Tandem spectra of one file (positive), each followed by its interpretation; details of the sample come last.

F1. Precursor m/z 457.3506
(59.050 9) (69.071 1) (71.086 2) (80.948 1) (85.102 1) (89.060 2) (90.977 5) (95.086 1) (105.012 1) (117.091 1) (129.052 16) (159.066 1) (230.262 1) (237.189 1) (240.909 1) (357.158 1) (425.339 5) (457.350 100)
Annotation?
Small ions: 159.066 C7H11O4+, 117.091 C6H13O2+, 95.086 C7H11+, 89.060 C4H9O2+, 85.102 C6H13+, 71.086 C5H11+, 69.071 C5H9+. Formula: undetermined. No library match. Elutes at 3183 s.

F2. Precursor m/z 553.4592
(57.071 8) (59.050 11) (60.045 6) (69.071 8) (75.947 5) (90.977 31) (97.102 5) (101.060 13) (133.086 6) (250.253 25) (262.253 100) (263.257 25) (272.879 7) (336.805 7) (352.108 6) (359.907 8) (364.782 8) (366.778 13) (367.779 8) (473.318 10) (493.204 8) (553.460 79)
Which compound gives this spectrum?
Small ions: 101.060 C5H9O2+, 97.102 C7H13+, 69.071 C5H9+. Formula: undetermined. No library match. Elutes at 3159 s.

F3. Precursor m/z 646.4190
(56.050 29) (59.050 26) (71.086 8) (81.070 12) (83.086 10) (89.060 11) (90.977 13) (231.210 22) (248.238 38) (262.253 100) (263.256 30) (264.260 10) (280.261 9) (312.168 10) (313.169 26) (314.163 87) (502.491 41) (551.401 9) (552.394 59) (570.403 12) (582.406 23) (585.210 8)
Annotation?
Neutral losses: CH2O2 + H2O to 582.406. Small ions: 89.060 C4H9O2+, 83.086 C6H11+, 81.070 C6H9+, 71.086 C5H11+, 59.050 C3H7O+, 56.050 C3H6N+. Formula: undetermined. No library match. Elutes at 3595 s.

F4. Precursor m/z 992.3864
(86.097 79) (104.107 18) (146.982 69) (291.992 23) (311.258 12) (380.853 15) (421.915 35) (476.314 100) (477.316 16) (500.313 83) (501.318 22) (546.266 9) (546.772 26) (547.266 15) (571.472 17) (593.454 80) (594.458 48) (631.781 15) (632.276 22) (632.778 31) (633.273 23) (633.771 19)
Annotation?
Small ions: 104.107 C5H14NO+, 86.097 C5H12N+. Commonly read as 104.107 (choline), though other structures fit. Formula: undetermined. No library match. Elutes at 3320 s.

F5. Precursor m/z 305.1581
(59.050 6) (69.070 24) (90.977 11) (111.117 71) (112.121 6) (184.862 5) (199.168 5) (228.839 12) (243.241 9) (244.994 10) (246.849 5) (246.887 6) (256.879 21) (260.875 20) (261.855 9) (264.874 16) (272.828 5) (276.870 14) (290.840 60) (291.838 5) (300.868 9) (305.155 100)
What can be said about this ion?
Small ions: 111.117 C8H15+, 69.070 C5H9+, 59.050 C3H7O+. Formula: undetermined. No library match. Elutes at 3211 s.

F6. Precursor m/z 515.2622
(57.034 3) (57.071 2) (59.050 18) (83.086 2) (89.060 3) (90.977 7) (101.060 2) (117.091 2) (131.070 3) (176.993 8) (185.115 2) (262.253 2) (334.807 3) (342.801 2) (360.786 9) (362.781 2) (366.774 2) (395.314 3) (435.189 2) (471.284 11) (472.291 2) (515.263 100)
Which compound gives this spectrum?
Small ions: 117.091 C6H13O2+, 101.060 C5H9O2+, 89.060 C4H9O2+, 83.086 C6H11+, 57.034 C3H5O+. Formula: undetermined. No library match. Elutes at 3161 s.

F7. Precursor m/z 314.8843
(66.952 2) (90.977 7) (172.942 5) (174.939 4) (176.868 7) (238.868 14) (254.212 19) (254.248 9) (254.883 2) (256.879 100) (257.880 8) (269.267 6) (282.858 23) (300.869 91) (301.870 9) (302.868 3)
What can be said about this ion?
Reads as inorganic or metal-containing ion. (p = 0.80). Elutes at 3479 s.

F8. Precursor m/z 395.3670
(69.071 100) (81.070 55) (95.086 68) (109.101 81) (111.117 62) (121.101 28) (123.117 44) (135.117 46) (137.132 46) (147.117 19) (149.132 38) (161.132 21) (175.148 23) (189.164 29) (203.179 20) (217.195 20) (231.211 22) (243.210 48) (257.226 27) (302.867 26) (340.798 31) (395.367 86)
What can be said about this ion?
Small ions: 147.117 C11H15+, 137.132 C10H17+, 135.117 C10H15+, 123.117 C9H15+, 121.101 C9H13+, 111.117 C8H15+, 109.101 C8H13+, 95.086 C7H11+, 81.070 C6H9+, 69.071 C5H9+. Formula: undetermined. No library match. Elutes at 3282 s.

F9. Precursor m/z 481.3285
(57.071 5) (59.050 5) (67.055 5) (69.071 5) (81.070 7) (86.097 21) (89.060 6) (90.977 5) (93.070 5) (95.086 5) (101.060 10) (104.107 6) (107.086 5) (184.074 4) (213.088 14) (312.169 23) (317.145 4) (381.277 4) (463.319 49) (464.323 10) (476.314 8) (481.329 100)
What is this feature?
Neutral losses: H2O to 463.319. Small ions: 107.086 C8H11+, 104.107 C5H14NO+, 101.060 C5H9O2+, 95.086 C7H11+, 93.070 C7H9+, 89.060 C4H9O2+, 86.097 C5H12N+, 81.070 C6H9+, 69.071 C5H9+, 67.055 C5H7+, 59.050 C3H7O+, 57.071 C4H9+. Candidate ion formulas, none certain: C26H45N2O6+ (score 0.34, explains 86%). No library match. Elutes at 3298 s.

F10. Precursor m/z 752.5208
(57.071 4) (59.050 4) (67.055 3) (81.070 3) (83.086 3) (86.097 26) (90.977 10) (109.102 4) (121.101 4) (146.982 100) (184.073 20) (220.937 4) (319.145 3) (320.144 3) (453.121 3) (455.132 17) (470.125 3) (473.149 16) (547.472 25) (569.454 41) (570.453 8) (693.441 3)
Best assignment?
The ion is C40H76NNaO8P+. Likely class: Glycerophospholipids. (p = 0.93). Elutes at 3594 s.
Peak assignments: m/z 86.097 C5H12N+ | m/z 146.982 C2H5NaO4P+

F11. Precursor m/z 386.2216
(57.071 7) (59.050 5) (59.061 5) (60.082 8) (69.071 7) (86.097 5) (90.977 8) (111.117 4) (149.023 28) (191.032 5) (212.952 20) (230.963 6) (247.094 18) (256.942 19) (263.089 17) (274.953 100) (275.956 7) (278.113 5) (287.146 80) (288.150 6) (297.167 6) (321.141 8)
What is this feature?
Small ions: 149.023 C8H5O3+, 86.097 C5H12N+, 69.071 C5H9+, 60.082 C3H10N+. Commonly read as 149.023 (phthalate), though other structures fit. Formula: undetermined. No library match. Elutes at 3245 s.

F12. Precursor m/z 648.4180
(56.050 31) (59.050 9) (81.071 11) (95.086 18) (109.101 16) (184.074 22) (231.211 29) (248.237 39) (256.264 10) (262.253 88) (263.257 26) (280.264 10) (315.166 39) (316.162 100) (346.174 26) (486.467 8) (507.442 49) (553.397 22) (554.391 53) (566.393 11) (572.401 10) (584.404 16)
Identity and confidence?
Neutral losses: CH2O2 + H2O to 584.404. Small ions: 109.101 C8H13+, 95.086 C7H11+, 81.071 C6H9+, 59.050 C3H7O+. Formula: undetermined. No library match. Elutes at 3476 s.

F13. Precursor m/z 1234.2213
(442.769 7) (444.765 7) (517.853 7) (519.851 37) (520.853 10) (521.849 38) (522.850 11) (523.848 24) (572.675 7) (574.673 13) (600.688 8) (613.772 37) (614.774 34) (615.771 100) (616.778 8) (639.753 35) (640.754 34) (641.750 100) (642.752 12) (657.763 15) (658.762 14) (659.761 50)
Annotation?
Formula: undetermined. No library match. Elutes at 3343 s.

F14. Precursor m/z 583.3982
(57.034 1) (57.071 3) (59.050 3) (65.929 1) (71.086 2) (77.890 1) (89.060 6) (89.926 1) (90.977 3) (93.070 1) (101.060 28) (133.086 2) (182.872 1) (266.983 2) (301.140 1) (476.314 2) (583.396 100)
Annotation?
Small ions: 133.086 C6H13O3+, 101.060 C5H9O2+, 93.070 C7H9+, 89.060 C4H9O2+, 71.086 C5H11+, 59.050 C3H7O+, 57.034 C3H5O+. Commonly read as 89.060 (polyethylene glycol unit), though other structures fit. Candidate ion formulas, none certain: C36H55O6+ (score 0.33, explains 59%). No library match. Elutes at 3542 s.

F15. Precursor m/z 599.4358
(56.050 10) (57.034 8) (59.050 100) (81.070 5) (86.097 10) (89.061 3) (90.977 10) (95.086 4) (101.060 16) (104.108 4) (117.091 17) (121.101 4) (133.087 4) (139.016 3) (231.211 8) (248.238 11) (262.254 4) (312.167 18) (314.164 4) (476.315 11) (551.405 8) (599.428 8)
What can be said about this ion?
Ion C30H63O11+, likely [M+H]+ of C30H62O11; structure open. (p = 0.76). Elutes at 3335 s.
Chance of each structure for C30H62O11 [M+H]+: PPG (10), CC(O)COC(C)COC(C)COC(C)COC(C)COC(C)COC(C)COC(C)COC(C)COC(C)CO, p=0.20 | something else, p=0.80
Peak assignments: m/z 57.034 C3H5O+ | m/z 59.050 C3H7O+ | m/z 81.070 C6H9+ | m/z 101.060 C5H9O2+ | m/z 117.091 C6H13O2+ | m/z 231.211 C17H27+

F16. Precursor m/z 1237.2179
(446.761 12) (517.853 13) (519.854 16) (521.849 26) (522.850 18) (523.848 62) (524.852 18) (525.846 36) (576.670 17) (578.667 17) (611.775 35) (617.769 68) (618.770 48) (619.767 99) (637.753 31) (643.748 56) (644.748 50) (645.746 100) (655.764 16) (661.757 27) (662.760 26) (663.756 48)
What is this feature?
Formula: undetermined. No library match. Elutes at 3336 s.

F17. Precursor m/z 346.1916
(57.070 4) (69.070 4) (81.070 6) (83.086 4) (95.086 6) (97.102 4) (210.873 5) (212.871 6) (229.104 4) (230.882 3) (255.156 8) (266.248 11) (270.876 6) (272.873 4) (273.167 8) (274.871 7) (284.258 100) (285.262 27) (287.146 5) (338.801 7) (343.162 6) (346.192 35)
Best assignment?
Small ions: 95.086 C7H11+, 81.070 C6H9+. Formula: undetermined. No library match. Elutes at 3214 s.

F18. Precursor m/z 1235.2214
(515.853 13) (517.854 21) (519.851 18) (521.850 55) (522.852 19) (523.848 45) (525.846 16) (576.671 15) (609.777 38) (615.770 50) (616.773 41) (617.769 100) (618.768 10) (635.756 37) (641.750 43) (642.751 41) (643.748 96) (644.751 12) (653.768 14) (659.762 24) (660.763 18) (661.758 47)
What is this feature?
Formula: undetermined. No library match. Elutes at 3314 s.

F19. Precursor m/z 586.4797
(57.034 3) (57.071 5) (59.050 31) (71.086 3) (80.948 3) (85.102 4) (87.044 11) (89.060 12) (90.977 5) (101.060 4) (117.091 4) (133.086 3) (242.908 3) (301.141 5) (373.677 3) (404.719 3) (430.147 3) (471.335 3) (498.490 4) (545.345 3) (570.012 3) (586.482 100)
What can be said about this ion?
Small ions: 133.086 C6H13O3+, 117.091 C6H13O2+, 101.060 C5H9O2+, 89.060 C4H9O2+, 87.044 C4H7O2+, 85.102 C6H13+, 57.071 C4H9+. Commonly read as 89.060 (polyethylene glycol unit), though other structures fit. Formula: undetermined. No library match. Elutes at 3245 s.

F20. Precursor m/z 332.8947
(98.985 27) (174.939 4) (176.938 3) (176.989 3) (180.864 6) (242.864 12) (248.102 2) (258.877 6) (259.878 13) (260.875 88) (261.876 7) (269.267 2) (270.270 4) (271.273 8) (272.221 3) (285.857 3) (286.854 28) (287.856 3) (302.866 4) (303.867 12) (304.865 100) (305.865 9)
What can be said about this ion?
Reads as inorganic or metal-containing ion. (p = 0.80). Elutes at 3169 s.

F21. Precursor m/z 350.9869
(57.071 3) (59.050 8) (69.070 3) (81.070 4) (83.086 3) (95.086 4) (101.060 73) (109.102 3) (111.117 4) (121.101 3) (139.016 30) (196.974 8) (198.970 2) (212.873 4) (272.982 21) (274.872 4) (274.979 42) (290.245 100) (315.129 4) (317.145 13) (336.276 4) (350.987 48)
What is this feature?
Small ions: 101.060 C5H9O2+, 59.050 C3H7O+. Formula: undetermined. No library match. Elutes at 3442 s.

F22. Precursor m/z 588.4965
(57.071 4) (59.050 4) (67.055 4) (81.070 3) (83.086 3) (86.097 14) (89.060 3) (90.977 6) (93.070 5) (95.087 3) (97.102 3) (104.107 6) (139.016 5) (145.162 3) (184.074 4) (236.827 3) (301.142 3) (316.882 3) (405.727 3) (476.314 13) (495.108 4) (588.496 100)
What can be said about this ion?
Small ions: 104.107 C5H14NO+, 97.102 C7H13+, 93.070 C7H9+, 89.060 C4H9O2+, 86.097 C5H12N+, 83.086 C6H11+, 81.070 C6H9+, 67.055 C5H7+, 59.050 C3H7O+, 57.071 C4H9+. Commonly read as 104.107 (choline), 89.060 (polyethylene glycol unit), though other structures fit. Formula: undetermined. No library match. Elutes at 3318 s.

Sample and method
Sample origin: Bathymodiolus puteoserpentis
MS platform: Q Exactive
Preparation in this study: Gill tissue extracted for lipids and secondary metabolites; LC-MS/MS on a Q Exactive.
Material: gill tissue
Dataset: Bathymodiolus comp
MassIVE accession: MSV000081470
